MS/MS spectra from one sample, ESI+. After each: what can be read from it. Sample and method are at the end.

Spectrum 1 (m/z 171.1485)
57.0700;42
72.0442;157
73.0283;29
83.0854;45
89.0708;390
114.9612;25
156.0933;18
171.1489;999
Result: Likely 3-Cyclohexyl-1,1-dimethylurea, CN(C)C(=O)NC1CCCCC1 (C9H18N2O, [M+H]+). Elutes at 19.4 min.
Peak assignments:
- m/z 57.0700 C4H9+
- m/z 72.0442 C3H6NO+ (C6H13N lost)
- m/z 83.0854 C6H11+ (piece *C1CCCCC1)
- m/z 89.0708 C3H9N2O+ (C6H10 lost)
- m/z 171.1489 precursor
Chance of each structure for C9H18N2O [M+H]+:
- 3-Cyclohexyl-1,1-dimethylurea, CN(C)C(=O)NC1CCCCC1: 73%
- none of these: 27%

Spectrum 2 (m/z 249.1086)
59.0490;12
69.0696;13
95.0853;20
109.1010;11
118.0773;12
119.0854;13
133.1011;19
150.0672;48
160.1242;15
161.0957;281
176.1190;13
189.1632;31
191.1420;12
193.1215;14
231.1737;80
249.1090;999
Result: Best ion formula, uncertain: C12H18NaO4+. This ion alone may not settle the call. Elutes at 19.4 min.
Peak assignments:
- m/z 59.0490 C3H7O+
- m/z 69.0696 C5H9+
- m/z 95.0853 C7H11+
- m/z 109.1010 C8H13+
- m/z 119.0854 C9H11+
- m/z 133.1011 C10H13+
- m/z 150.0672 C9H10O2+•
- m/z 161.0957 C11H13O+ (CH5NaO3 lost)
- m/z 249.1090 precursor

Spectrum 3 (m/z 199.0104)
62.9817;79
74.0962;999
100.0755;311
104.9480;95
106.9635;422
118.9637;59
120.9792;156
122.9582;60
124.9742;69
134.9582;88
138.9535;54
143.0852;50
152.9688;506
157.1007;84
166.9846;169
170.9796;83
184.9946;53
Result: Reads as inorganic or metal-containing ion. Elutes at 19.5 min.

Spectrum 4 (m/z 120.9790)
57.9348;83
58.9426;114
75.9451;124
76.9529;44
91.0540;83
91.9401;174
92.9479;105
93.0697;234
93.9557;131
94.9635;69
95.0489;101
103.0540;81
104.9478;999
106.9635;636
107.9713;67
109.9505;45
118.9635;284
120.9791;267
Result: Reads as inorganic or metal-containing ion. Elutes at 19.6 min.

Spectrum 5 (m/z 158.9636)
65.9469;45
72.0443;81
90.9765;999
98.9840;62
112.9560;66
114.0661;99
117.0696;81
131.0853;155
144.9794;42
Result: Reads as inorganic or metal-containing ion. Elutes at 19.4 min.

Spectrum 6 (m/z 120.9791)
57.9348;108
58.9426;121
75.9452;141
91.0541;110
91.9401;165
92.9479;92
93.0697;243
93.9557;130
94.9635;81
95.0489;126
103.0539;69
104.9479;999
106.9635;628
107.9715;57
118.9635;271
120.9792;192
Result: Reads as inorganic or metal-containing ion. Elutes at 19.4 min.

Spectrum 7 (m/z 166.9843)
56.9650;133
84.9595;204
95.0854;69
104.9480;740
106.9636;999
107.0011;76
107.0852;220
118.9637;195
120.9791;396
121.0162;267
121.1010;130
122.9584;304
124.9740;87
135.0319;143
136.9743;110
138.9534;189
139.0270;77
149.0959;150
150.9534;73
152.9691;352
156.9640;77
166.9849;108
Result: Reads as inorganic or metal-containing ion. Elutes at 19.4 min.

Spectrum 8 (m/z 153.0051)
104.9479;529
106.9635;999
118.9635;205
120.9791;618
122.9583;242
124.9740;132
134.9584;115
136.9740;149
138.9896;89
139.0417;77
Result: Reads as inorganic or metal-containing ion. Elutes at 19.6 min.

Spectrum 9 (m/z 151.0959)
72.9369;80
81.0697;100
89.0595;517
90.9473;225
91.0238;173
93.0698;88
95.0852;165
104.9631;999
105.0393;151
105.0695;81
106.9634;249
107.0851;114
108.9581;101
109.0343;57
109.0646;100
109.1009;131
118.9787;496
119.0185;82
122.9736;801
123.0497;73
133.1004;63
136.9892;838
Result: Likely formula C6H14O4 ([M+H]+, ion C6H15O4+). Much of the strong signal is not assigned to this ion. Elutes at 19.4 min.

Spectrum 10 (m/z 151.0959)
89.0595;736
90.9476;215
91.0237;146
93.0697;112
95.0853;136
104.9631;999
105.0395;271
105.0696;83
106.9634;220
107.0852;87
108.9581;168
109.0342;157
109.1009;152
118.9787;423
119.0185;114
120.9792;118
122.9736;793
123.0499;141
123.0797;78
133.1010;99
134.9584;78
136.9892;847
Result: Likely formula C6H14O4 ([M+H]+, ion C6H15O4+). Much of the strong signal is not assigned to this ion. Elutes at 19.6 min.

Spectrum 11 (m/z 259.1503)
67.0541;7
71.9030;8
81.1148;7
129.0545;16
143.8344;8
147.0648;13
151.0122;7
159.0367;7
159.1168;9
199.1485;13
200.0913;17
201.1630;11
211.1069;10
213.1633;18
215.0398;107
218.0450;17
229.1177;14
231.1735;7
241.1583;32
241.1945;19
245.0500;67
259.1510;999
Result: Low-mass fragments fit 159.1168 C12H15+, 67.0541 C5H7+. Elutes at 19.4 min.

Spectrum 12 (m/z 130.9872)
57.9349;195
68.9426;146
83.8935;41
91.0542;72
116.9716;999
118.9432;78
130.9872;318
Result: Reads as inorganic or metal-containing ion. Elutes at 19.4 min.

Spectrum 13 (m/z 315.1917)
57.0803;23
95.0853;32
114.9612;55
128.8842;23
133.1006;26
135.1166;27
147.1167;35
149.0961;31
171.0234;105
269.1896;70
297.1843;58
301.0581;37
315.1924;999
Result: Low-mass fragments fit 149.0961 C10H13O+, 147.1167 C11H15+, 135.1166 C10H15+, 133.1006 C10H13+, 95.0853 C7H11+. Elutes at 19.6 min.

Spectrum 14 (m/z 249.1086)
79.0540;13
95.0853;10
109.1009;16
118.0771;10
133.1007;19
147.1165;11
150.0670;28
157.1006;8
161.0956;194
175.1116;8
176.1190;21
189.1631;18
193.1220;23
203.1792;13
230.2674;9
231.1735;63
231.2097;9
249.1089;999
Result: Low-mass fragments fit 147.1165 C11H15+, 133.1007 C10H13+, 109.1009 C8H13+, 95.0853 C7H11+, 79.0540 C6H7+. Elutes at 19.6 min.

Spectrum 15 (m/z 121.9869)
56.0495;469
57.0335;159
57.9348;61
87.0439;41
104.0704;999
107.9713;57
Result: Reads as inorganic or metal-containing ion. This scan alone may not settle the call. Elutes at 19.4 min.

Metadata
Instrument: Q Exactive HF
Study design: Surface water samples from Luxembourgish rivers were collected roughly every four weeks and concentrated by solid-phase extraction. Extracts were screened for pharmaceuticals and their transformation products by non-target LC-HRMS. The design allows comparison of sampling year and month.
Method: LC-HRMS Q Exactive HF, positive mode
Extract: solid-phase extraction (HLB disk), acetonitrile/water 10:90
Material: river surface water
Setting: river, Luxembourg monitoring
Dataset: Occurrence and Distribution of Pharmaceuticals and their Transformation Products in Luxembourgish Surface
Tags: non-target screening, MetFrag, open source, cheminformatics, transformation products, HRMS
